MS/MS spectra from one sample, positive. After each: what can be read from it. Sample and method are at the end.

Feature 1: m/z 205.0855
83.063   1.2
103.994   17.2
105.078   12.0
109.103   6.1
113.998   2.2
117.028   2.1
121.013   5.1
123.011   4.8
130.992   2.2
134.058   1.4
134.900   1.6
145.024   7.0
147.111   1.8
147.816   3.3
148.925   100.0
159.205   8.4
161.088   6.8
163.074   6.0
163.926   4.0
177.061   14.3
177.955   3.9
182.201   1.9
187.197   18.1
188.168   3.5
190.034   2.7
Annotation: Best ion formula, uncertain: C12H13O3+. This scan alone may not settle the call. Some main peaks are unassigned, so the spectrum may be mixed. It comes off at 16.1 min.

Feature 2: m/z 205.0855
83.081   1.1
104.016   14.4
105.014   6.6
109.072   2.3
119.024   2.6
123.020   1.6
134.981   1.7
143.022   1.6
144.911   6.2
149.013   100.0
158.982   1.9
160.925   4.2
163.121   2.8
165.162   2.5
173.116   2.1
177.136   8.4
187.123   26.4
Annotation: The ion is C12H13O3+. This scan alone may not settle the call. Some main peaks are unassigned, so the spectrum may be mixed. It comes off at 16.9 min.

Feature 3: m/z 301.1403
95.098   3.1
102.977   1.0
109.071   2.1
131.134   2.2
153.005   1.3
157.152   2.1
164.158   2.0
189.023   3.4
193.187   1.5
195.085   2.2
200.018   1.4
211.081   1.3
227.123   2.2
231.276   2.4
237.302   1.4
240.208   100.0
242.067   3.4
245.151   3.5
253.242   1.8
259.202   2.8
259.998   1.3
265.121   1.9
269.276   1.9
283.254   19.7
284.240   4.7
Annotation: Best ion formula, uncertain: C16H22NaO4+. This scan alone may not settle the call. It comes off at 16.5 min.

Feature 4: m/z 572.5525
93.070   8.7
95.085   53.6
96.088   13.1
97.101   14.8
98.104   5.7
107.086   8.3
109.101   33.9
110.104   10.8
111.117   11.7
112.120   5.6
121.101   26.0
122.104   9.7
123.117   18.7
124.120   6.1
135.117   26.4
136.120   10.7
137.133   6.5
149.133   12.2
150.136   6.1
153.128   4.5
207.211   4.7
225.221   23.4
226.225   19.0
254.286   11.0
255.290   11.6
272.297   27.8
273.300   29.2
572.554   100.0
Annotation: Small ions: 153.128 C10H17O+, 149.133 C11H17+, 137.133 C10H17+, 135.117 C10H15+, 123.117 C9H15+, 121.101 C9H13+, 111.117 C8H15+, 109.101 C8H13+, 107.086 C8H11+, 97.101 C7H13+, 95.085 C7H11+, 93.070 C7H9+. No confident formula. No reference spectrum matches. It comes off at 15.9 min.

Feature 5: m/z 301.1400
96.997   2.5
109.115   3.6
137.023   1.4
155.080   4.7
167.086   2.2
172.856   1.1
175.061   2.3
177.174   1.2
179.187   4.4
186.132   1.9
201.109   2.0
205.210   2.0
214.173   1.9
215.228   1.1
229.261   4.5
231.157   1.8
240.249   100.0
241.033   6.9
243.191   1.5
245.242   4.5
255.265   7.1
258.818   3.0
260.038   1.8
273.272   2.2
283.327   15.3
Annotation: The ion is C16H22NaO4+. This ion alone may not settle the call. It comes off at 16.8 min.

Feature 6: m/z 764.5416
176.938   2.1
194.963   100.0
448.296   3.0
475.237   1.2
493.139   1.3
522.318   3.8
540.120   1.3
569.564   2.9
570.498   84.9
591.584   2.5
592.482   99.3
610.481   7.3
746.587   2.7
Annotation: Best ion formula, uncertain: C40H79NO10P+. This scan alone may not settle the call. It comes off at 16.0 min.

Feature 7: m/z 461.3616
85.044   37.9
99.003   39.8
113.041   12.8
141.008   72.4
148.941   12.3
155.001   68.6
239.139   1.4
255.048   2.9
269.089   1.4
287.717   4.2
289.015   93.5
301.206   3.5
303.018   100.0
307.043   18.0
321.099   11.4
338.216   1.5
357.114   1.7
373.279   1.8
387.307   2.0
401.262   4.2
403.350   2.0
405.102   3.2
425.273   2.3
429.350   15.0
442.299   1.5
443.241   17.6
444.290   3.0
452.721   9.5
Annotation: Best ion formula, uncertain: C29H49O4+. This scan alone may not settle the call. Some main peaks are unassigned, so the spectrum may be mixed. It comes off at 16.7 min.

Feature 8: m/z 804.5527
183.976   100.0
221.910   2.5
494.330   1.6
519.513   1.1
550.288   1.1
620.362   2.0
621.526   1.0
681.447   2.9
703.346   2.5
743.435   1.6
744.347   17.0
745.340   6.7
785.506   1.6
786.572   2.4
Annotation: Best ion formula, uncertain: C46H79NO8P+. This scan alone may not settle the call. It comes off at 16.4 min.

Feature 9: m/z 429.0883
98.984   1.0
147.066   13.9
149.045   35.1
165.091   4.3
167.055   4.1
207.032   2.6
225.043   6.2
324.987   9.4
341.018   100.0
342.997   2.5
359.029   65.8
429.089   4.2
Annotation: Likely siloxane background ion. It comes off at 16.2 min.

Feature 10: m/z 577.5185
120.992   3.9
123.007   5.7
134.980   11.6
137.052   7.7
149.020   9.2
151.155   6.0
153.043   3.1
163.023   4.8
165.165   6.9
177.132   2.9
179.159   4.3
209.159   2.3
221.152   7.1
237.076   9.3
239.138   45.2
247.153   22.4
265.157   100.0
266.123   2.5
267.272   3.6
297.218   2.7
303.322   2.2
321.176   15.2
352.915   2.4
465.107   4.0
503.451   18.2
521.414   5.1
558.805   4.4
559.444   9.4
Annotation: The ion is C37H69O4+. This scan alone may not settle the call. It comes off at 16.7 min.

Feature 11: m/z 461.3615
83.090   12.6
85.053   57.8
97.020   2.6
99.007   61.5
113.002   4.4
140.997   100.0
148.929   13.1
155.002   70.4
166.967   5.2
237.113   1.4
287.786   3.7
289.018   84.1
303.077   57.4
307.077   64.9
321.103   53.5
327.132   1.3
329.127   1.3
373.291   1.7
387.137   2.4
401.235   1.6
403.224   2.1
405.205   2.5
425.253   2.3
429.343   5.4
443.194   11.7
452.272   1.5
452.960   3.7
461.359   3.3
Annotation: Best ion formula, uncertain: C29H49O4+. This scan alone may not settle the call. Some main peaks are unassigned, so the spectrum may be mixed. It comes off at 16.1 min.

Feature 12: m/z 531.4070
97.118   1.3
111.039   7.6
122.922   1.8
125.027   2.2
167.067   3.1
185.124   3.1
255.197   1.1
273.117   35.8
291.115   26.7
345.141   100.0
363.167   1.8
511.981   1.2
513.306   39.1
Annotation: Best ion formula, uncertain: C30H59O5S+. This scan alone may not settle the call. Some main peaks are unassigned, so the spectrum may be mixed. It comes off at 16.6 min.

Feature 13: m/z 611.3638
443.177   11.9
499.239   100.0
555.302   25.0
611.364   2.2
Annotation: Best ion formula, uncertain: C40H52O3P+. It comes off at 16.4 min.
Candidates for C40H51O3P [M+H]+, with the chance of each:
- 0.10 CC(C)(C)c1ccc(OP(Oc2ccc(-c3ccccc3)cc2)Oc2ccc(C(C)(C)C)cc2C(C)(C)C)c(C(C)(C)C)c1 (in silico)
- 0.90 something else
Peak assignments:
- 611.364 C40H52O3P+ precursor
- 555.302 C36H44O3P+
- 499.239 C32H36O3P+
- 443.177 C28H28O3P+

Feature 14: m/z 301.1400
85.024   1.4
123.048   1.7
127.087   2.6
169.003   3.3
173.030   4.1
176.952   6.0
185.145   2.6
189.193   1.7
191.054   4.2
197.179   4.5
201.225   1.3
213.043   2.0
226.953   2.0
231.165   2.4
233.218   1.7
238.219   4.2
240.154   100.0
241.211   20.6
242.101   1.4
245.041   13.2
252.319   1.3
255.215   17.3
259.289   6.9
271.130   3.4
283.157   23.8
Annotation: The ion is C16H22NaO4+. This ion alone may not settle the call. It comes off at 16.1 min.

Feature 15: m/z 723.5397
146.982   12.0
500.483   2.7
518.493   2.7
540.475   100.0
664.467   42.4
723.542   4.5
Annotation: A weak lead: SM 34:2;O2, C39H77N2O6P, [M+Na]+. It comes off at 16.4 min.
Peak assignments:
- 723.542 C39H77N2NaO6P+ precursor
- 664.467 C36H68NNaO6P+
- 540.475 C34H63NNaO2+
- 146.982 C2H5NaO4P+

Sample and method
Source: Homo sapiens
MS platform: LTQ Velos ETD
Material: blood plasma
Clinical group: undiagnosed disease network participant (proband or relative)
Method: LC-MS/MS lipidomics positive mode
Data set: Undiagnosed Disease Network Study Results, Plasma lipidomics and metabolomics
